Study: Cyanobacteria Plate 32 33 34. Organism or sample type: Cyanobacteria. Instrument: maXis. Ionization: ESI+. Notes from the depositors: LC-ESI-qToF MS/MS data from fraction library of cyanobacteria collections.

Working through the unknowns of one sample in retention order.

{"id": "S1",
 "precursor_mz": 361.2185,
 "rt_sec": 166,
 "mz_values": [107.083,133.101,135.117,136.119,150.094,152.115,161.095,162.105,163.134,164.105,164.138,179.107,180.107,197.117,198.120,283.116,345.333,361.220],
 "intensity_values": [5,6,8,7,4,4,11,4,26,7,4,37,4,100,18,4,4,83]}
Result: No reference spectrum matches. Formula: undetermined. By mass alone: 135.117 C10H15+, 133.101 C10H13+.

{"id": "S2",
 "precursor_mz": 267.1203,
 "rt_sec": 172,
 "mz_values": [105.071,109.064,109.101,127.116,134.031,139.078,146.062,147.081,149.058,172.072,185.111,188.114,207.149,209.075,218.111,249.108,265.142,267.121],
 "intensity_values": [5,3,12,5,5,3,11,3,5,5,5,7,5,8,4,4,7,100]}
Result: Best ion formula, uncertain: C12H20NaO5+. A better scan would help confirm this.

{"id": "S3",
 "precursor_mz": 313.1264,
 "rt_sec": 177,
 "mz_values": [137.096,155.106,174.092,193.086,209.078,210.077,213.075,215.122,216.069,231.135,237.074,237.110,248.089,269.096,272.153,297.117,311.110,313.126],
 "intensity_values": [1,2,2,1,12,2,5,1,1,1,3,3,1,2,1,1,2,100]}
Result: Best ion formula, uncertain: C13H22NaO7+. Estimated probability 0.57.
Possible structures for C13H22O7 [M+Na]+ (probability): COC(=O)CC(C)OC(=O)CC(C)OC(=O)CC(C)O 0.33; something else 0.67
Fragment ions: 313.126: C13H22NaO7+ precursor; 237.110: C11H18NaO4+ (C2H4O3 lost); 213.075: C10H13O5+; 209.078: C9H14NaO4+; 193.086: C11H13O3+; 155.106: C9H15O2+; 137.096: C9H13O+

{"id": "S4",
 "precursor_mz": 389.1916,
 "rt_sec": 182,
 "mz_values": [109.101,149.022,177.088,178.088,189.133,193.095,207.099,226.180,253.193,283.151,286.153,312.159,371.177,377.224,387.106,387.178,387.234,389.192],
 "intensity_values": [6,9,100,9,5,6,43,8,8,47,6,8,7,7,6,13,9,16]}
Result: Best ion formula, uncertain: C20H30NaO6+. A better scan would help confirm this. Estimated probability 0.73.
Fragment ions: 389.192: C20H30NaO6+ precursor; 283.151: C13H24NaO5+; 207.099: C10H16NaO3+; 177.088: C9H14NaO2+; 149.022: C6H6NaO3+; 109.101: C8H13+

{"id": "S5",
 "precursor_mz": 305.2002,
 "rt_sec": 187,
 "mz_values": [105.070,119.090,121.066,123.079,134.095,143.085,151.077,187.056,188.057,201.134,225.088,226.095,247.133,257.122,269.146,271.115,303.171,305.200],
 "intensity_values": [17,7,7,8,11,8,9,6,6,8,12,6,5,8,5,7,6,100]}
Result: Ion formula C21H25N2+; adduct and structure open. A better scan would help confirm this.

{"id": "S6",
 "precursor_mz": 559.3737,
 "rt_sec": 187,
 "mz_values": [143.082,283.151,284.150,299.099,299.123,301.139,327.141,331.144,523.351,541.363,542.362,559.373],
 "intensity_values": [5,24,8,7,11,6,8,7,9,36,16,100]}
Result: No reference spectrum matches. Formula: undetermined. Neutral losses: H2O to 541.363, 2 H2O to 523.351.

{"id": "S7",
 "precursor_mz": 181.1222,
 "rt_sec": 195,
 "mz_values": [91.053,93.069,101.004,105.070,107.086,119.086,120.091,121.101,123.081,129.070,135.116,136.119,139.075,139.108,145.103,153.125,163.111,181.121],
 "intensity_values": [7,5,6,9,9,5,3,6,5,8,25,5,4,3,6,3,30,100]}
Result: Likely Dihydroactinidiolide, CC1(C)CCCC2(C)OC(=O)C=C12 (C11H16O2, [M+H]+). Estimated probability 0.80.
Possible structures for C11H16O2 [M+H]+ (probability): Dihydroactinidiolide, CC1(C)CCCC2(C)OC(=O)C=C12 0.80; something else 0.20
Fragment ions: 181.121: C11H17O2+ precursor; 163.111: C11H15O+ (H2O lost); 139.075: C8H11O2+ (C3H6 lost); 135.116: C10H15+ (CH2O2 lost); 129.070: C10H9+ (CH8O2 lost); 123.081: C8H11O+ (C3H6O lost); 121.101: C9H13+ (C2H4O2 lost); 119.086: C9H11+ (C2H6O2 lost); 107.086: C8H11+ (C3H6O2 lost); 105.070: C8H9+ (C3H8O2 lost); 91.053: C7H7+ (C4H10O2 lost)

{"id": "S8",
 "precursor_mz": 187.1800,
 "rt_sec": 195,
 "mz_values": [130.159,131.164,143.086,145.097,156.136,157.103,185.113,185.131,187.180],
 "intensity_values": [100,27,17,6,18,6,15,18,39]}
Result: Best ion formula, uncertain: C10H23N2O+. The call may need more than this one scan. Estimated probability 0.82.
Possible structures for C10H22N2O [M+H]+ (probability): 1,1-dibutyl-3-methylurea, CCCCN(CCCC)C(=O)NC 0.10; something else 0.90
Fragment ions: 187.180: C10H23N2O+ precursor; 130.159: C8H20N+ (C2H3NO lost)

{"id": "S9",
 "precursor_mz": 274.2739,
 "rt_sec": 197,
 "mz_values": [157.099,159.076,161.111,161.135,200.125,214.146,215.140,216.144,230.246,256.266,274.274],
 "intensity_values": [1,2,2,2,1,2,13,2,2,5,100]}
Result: Best ion formula, uncertain: C16H36NO2+.

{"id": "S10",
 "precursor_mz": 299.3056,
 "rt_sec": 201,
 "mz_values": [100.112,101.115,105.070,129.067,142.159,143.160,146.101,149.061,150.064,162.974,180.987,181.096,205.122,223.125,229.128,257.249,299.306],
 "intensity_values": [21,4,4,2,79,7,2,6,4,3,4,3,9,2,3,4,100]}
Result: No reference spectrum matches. Candidate ion formulas, none certain: C18H39N2O+ 0.26. By mass alone: 142.159 C9H20N+, 100.112 C6H14N+.

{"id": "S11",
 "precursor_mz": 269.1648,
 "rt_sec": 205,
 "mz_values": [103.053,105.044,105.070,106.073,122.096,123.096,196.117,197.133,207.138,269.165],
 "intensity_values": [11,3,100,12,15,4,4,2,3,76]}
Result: Tentatively 1,3-Diphenethylurea, O=C(NCCc1ccccc1)NCCc1ccccc1 (C17H20N2O, [M+H]+). Estimated probability 0.59.
Possible structures for C17H20N2O [M+H]+ (probability): 1,3-Diphenethylurea, O=C(NCCc1ccccc1)NCCc1ccccc1 0.59; something else 0.41
Fragment ions: 269.165: C17H21N2O+ precursor; 122.096: C8H12N+; 105.070: C8H9+

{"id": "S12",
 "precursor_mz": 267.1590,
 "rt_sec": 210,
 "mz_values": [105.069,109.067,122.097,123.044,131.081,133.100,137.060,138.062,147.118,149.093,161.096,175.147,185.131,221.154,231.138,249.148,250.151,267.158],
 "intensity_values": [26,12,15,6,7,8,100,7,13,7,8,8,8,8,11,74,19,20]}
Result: Ion C15H23O4+, likely [M+H]+ of C15H22O4; structure open. Estimated probability 0.74.
Fragment ions: 267.158: C15H23O4+ precursor; 249.148: C15H21O3+ (H2O lost); 231.138: C15H19O2+ (2 H2O lost); 221.154: C14H21O2+ (CH2O2 lost); 175.147: C13H19+ (C2H4O4 lost); 161.096: C11H13O+; 147.118: C11H15+; 137.060: C8H9O2+; 123.044: C7H7O2+; 105.069: C8H9+

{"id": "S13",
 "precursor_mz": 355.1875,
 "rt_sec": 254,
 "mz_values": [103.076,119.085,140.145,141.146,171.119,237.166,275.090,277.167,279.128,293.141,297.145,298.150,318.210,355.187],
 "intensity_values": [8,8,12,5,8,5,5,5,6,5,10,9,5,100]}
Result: Best ion formula, uncertain: C20H28NaO4+. A better scan would help confirm this.

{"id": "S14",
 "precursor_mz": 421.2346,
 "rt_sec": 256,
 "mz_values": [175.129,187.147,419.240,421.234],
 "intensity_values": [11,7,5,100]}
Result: Ion formula C25H34NaO4+; adduct and structure open. Another ion of the same compound would help confirm this.

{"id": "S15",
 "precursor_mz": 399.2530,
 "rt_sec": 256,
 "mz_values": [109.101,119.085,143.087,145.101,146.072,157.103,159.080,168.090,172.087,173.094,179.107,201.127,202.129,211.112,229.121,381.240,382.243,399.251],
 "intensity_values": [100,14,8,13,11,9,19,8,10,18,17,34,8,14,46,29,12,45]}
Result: Ion C25H35O4+, likely [M+H]+ of C25H34O4; structure open. Estimated probability 0.86.
Possible structures for C25H34O4 [M+H]+ (probability): Apo-12a(2)-fucoxanthinal, CC(C=O)=CC=CC=C(C)C=CC=C(C)C(=O)CC12OC1(C)CC(O)CC2(C)C 0.23; CC(C=O)=CC=CC=C(C)C=CC=C(C)C(O)=CC(=O)C1(C)CC(O)CC1(C)C 0.18; something else 0.59
Fragment ions: 399.251: C25H35O4+ precursor; 381.240: C25H33O3+ (H2O lost); 229.121: C15H17O2+; 211.112: C15H15O+; 201.127: C14H17O+; 179.107: C11H15O2+; 159.080: C11H11O+; 146.072: C10H10O+•; 145.101: C11H13+; 119.085: C9H11+; 109.101: C8H13+
